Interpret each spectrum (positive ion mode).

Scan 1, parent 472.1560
281.0954 999
178.0322 666 C9H8NOS+
325.0850 147
472.1540 97 C23H26N3O6S+ (precursor)
455.1816 52
162.0220 41 C5H8NO3S+
152.0533 36
150.0377 36
221.0746 35
218.0632 33
263.0852 26
188.1074 25
-> Ion formula probably C23H26N3O6S+. RT = 1381 s

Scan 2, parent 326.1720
116.0710 999 C5H10NO2+
183.1130 292 C9H15N2O2+ (loss of C6H9NO3)
70.0661 186 C4H8N+
86.0972 145 C5H12N+
229.1184 141 C10H17N2O4+ (loss of C5H7NO)
98.0242 23
211.1082 21
-> Likely formula C15H23N3O5 ([M+H]+, ion C15H24N3O5+). RT = 1381 s

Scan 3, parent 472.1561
281.0955 999
178.0322 680 C9H8NOS+
325.0851 146
472.1527 87 C23H26N3O6S+ (precursor)
455.1814 54
176.0534 48 C10H10NS+
150.0381 45 C8H8NS+
152.0529 39
221.0746 37
188.1077 35
220.0796 35
162.0224 31
124.0395 29
263.0867 29
349.1227 28
218.0639 27
-> Ion formula probably C23H26N3O6S+. RT = 1382 s

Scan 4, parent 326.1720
116.0710 999 C5H10NO2+
183.1129 298 C9H15N2O2+ (loss of C6H9NO3)
229.1182 203 C10H17N2O4+ (loss of C5H7NO)
70.0660 186 C4H8N+
86.0972 140 C5H12N+
98.0241 28
326.1732 25 C15H24N3O5+ (precursor)
-> Likely formula C15H23N3O5 ([M+H]+, ion C15H24N3O5+). RT = 1383 s

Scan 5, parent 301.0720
259.0602 999 C14H11O5+ (loss of C2H2O)
116.0711 165
191.0704 132
217.0497 99 C12H9O4+ (loss of C4H4O2)
301.0710 98 C16H13O6+ (precursor)
158.1179 78
86.0971 25
255.0656 22
70.0661 21
-> Ion formula C16H13O6+; adduct and structure open. This scan alone may not settle the call. RT = 1383 s

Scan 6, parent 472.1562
281.0954 999
178.0322 580 C9H8NOS+
325.0853 161
472.1554 94 C23H26N3O6S+ (precursor)
455.1836 66
150.0373 62 C8H8NS+
176.0535 41 C10H10NS+
263.0851 31
152.0535 31
162.0223 28
221.0748 26
-> Ion formula probably C23H26N3O6S+. RT = 1384 s

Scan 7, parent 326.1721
116.0710 999 C5H10NO2+
183.1130 345 C9H15N2O2+ (loss of C6H9NO3)
229.1184 247 C10H17N2O4+ (loss of C5H7NO)
70.0661 177 C4H8N+
86.0972 135 C5H12N+
326.1747 31 C15H24N3O5+ (precursor)
98.0245 24
283.1638 23
98.0606 22
138.0913 20
-> Likely formula C15H23N3O5 ([M+H]+, ion C15H24N3O5+). RT = 1385 s

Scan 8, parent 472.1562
281.0955 999
178.0322 657 C9H8NOS+
325.0857 180
472.1543 94 C23H26N3O6S+ (precursor)
455.1824 80
152.0533 45 C8H10NS+
150.0376 38
263.0849 37
218.0638 37
220.0794 32
437.1719 31
349.1207 30
221.0746 30
188.1072 28
-> Ion formula probably C23H26N3O6S+. RT = 1385 s

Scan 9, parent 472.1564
281.0954 999
178.0323 707 C9H8NOS+
325.0857 160
472.1546 113 C23H26N3O6S+ (precursor)
455.1820 111
150.0381 44 C8H8NS+
437.1739 38
263.0851 38
176.0539 35
162.0233 32
349.1226 32
152.0535 30
188.1080 30
221.0740 25
-> Ion formula probably C23H26N3O6S+. RT = 1387 s

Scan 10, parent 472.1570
281.0955 999
178.0322 643 C9H8NOS+
325.0845 156
472.1535 91 C23H26N3O6S+ (precursor)
455.1826 69
150.0376 47 C8H8NS+
221.0749 43 C11H13N2OS+
220.0796 40
152.0533 38
176.0532 29
-> Ion formula probably C23H26N3O6S+. RT = 1388 s

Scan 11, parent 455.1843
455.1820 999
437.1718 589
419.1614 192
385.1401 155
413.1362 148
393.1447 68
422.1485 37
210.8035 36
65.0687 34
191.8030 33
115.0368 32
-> Precursor loses H2O to 437.1718, 2 H2O to 419.1614, C3H6 to 413.1362. Candidate ion formulas, none certain: C24H27N2O7+, score 0.80. The first would be C24H26N2O7 as [M+H]+. If C24H27N2O7+: assigned ions: 437.1718 C24H25N2O6+, 419.1614 C24H23N2O5+, 413.1362 C21H21N2O7+, 393.1447 C22H21N2O5+, 385.1401 C20H21N2O6+. RT = 1389 s

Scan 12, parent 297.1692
297.1677 999 C14H26NaO5+ (precursor)
135.1171 237 C10H15+ (loss of C4H11NaO5)
247.2397 228
83.0864 202 C6H11+
69.0708 192 C5H9+
95.0863 192 C7H11+
97.1019 176 C7H13+
149.1326 172 C11H17+ (loss of C3H9NaO5)
109.1019 162 C8H13+ (loss of C6H13NaO5)
265.2521 159
121.1018 136 C9H13+ (loss of C5H13NaO5)
57.0709 130 C4H9+
81.0705 121 C6H9+
107.0861 69 C8H11+ (loss of C6H15NaO5)
111.1175 64 C8H15+ (loss of C6H11NaO5)
67.0554 63 C5H7+
71.0864 59 C5H11+
111.0808 49 C7H11O+ (loss of C7H15NaO4)
93.0704 49 C7H9+
167.1176 38
177.1638 37 C13H21+ (loss of CH5NaO5)
139.1116 37 C9H15O+ (loss of C5H11NaO4)
-> Likely formula C14H26O5 ([M+Na]+, ion C14H26NaO5+). This ion alone may not settle the call. RT = 1389 s

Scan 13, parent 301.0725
259.0600 999 C14H11O5+ (loss of C2H2O)
116.0711 352
217.0495 303 C12H9O4+ (loss of C4H4O2)
158.1174 166
191.0703 143
301.0708 113 C16H13O6+ (precursor)
86.0972 78
70.0660 31
255.1120 28
255.0626 21
-> Ion formula probably C16H13O6+. This scan alone may not settle the call. RT = 1389 s

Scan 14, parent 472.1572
281.0955 999
178.0322 679 C9H8NOS+
325.0852 162
472.1529 82 C23H26N3O6S+ (precursor)
455.1800 54
150.0372 51 C8H8NS+
152.0536 40
220.0802 39
176.0543 38
162.0230 35
188.1080 31
218.0641 30
221.0758 27
263.0872 27
349.1218 23
-> Ion formula probably C23H26N3O6S+. RT = 1390 s

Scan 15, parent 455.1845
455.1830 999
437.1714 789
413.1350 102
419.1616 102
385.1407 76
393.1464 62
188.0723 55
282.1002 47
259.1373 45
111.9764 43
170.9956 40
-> Precursor loses H2O to 437.1714, 2 H2O to 419.1616, C3H6 to 413.1350. RT = 1390 s

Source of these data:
Organism: Streptomyces coelicolor
Mass spectrometer: Diones UltiMate 3000
Preparation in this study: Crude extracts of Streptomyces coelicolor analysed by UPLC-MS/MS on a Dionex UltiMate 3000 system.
Dataset: Streptomyces data August 2019
